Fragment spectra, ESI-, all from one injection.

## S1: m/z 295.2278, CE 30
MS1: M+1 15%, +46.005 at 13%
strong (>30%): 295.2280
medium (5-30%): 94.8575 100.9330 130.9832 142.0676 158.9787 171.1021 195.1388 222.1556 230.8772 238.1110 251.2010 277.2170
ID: The ion is C18H31O3-. Elutes at 6.6 min.

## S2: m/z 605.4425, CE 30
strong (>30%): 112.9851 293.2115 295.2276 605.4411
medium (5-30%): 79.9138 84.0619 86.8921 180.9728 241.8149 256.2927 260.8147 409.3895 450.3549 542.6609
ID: Ion formula probably C36H61O7-. This scan alone may not settle the call. The spectrum may be mixed. Elutes at 6.7 min.

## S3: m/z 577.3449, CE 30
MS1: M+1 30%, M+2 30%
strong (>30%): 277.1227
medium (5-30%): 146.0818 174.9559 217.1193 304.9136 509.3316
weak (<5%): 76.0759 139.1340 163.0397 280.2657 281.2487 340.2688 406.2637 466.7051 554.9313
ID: C29H54ClN2O5S-; most likely C29H54N2O5S as [M+Cl]-. No structure assigned. This ion alone may not settle the call. Estimated probability 0.80. Elutes at 6.7 min.
Peak assignments: 146.0818: C6H12NO3-; 163.0397: C9H7O3-; 174.9559: C4ClN2O4-; 217.1193: C9H17N2O4-

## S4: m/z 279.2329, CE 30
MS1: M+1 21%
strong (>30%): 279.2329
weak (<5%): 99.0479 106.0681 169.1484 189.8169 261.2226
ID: C18H31O2-; most likely C18H32O2 as [M-H]-. No structure assigned. Elutes at 6.7 min.

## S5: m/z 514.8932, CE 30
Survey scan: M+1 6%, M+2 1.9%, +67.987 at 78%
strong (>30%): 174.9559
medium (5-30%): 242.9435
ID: Reads as inorganic or metal-containing ion. Estimated probability 0.80. Elutes at 6.7 min.

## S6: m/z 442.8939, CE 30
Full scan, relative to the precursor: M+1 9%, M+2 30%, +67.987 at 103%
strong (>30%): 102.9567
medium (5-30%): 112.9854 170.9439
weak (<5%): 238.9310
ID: Reads as inorganic or metal-containing ion. Estimated probability 0.80. Elutes at 6.7 min.

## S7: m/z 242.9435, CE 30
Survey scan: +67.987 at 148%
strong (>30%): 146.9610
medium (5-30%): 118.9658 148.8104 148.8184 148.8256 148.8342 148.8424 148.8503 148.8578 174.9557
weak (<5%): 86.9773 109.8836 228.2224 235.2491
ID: Reads as inorganic or metal-containing ion. Estimated probability 0.80. Elutes at 6.6 min.

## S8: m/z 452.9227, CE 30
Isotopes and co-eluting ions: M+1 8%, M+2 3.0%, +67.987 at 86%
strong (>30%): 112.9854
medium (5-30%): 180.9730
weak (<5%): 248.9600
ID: Probably not a sample metabolite as such: salt cluster ion, C7H7O14Na6-. Estimated probability 0.96. Elutes at 6.7 min.

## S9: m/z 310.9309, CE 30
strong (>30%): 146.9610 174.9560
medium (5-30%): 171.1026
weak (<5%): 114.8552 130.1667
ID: Reads as inorganic or metal-containing ion. Estimated probability 0.80. The spectrum may be mixed. Elutes at 6.7 min.

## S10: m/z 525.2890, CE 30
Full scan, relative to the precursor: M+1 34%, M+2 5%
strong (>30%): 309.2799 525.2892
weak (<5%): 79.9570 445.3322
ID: Formula candidates: C28H45O7S- (59% of fragment height). Elutes at 6.6 min.

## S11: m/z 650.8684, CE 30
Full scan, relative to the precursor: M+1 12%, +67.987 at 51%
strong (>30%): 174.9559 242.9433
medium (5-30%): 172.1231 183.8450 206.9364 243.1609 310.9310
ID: Reads as inorganic or metal-containing ion. This scan alone may not settle the call. Estimated probability 0.78. Elutes at 6.7 min.

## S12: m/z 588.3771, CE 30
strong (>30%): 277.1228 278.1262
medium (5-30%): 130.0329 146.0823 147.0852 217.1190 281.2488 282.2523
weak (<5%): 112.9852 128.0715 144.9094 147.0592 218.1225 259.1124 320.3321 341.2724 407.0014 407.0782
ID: Ion formula probably C30H55N2O7S-. The selected precursor is its M+1 isotope peak. Estimated probability 0.76. The spectrum may be mixed. Elutes at 6.7 min.

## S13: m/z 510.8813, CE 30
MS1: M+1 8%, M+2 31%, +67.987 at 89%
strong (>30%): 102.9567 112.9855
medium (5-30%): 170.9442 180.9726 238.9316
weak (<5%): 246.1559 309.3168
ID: Reads as inorganic or metal-containing ion. Estimated probability 0.80. Elutes at 6.7 min.

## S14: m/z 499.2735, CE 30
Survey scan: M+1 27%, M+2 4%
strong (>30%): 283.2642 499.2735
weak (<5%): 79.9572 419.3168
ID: Ion formula probably C26H43O7S-. Estimated probability 0.51. Elutes at 6.7 min.
Peak assignments: 283.2642: C18H35O2-; 499.2735: precursor

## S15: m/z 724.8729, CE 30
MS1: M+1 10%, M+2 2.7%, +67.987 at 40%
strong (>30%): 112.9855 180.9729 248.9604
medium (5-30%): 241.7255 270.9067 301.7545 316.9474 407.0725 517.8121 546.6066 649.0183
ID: Probably not a sample metabolite as such: salt cluster ion, C11H7O18F6Na8-. Estimated probability 0.87. Elutes at 6.6 min.

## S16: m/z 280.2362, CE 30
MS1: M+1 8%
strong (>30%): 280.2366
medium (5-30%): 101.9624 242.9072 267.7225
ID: The ion is C18H31O2-. The selected precursor is its M+1 isotope peak. Elutes at 6.7 min.

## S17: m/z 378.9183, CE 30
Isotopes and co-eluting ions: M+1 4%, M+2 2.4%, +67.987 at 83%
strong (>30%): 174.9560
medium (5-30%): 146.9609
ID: Reads as inorganic or metal-containing ion. This scan alone may not settle the call. Estimated probability 0.78. Elutes at 6.7 min.

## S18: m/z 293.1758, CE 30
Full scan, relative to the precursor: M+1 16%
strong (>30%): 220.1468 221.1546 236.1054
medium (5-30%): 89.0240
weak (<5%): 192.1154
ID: Formula candidates: C17H25O4- (81% of fragment height). Under C17H25O4-: assigned ions: 221.1546 C14H21O2-, 89.0240 C3H5O3-. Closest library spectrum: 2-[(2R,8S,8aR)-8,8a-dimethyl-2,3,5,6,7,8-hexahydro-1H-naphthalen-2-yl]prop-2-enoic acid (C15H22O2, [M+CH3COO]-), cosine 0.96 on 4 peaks; too weak to name it. Elutes at 6.6 min.

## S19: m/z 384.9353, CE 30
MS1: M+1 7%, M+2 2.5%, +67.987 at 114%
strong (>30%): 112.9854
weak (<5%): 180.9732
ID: Probably not a sample metabolite as such: salt cluster ion, C6O6F9Na2-. Estimated probability 0.96. Elutes at 6.7 min.

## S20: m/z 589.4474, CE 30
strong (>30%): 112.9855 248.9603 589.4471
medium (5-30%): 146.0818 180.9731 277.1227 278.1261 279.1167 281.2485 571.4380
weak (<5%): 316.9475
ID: Ion formula probably C36H61O6-. This ion alone may not settle the call. Much of the strong signal is not assigned to this ion. The spectrum may be mixed. Elutes at 6.7 min.

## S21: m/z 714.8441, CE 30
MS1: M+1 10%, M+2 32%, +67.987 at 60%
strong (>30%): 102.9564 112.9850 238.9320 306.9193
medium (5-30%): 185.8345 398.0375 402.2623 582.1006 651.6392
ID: Probably not a sample metabolite as such: salt cluster ion, C10H10O20ClNa10-. Estimated probability 0.77. Elutes at 6.6 min.

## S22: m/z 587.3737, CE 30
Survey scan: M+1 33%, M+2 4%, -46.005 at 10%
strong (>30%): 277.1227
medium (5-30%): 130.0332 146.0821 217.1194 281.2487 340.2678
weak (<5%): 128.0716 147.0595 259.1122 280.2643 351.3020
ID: Ion formula probably C30H55N2O7S-. Estimated probability 0.78. Elutes at 6.7 min.
Peak assignments: 130.0332: C5H8NOS-; 146.0821: C6H12NO3-; 217.1194: C9H17N2O4-; 281.2487: C18H33O2-; 340.2678: C20H38NOS-

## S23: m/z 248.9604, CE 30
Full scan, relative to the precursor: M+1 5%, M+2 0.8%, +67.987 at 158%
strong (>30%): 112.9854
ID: Reads as inorganic or metal-containing ion. Estimated probability 0.65. Elutes at 6.7 min.

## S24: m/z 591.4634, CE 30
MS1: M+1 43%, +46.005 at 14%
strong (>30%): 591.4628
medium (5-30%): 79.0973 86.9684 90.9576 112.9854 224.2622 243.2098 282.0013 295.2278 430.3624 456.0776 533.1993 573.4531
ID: Ion formula probably C36H63O6-. Elutes at 6.6 min.

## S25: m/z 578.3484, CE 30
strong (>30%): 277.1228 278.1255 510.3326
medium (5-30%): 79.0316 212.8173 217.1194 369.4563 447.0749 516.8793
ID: Tentatively the lipid LPC 18:2 (C26H50NO7P, [M+CH3COO]-). Estimated probability 0.57. The spectrum may be mixed. Elutes at 6.7 min.

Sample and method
Organism: Helicoverpa armigera
Acquired on: Thermo Fusion Tribrid Orbitrap
Material: whole larvae
Method: negative mode
Medium: artificial diet
Time: late response (48 h)
Treatment: artificial diet (control)
Sample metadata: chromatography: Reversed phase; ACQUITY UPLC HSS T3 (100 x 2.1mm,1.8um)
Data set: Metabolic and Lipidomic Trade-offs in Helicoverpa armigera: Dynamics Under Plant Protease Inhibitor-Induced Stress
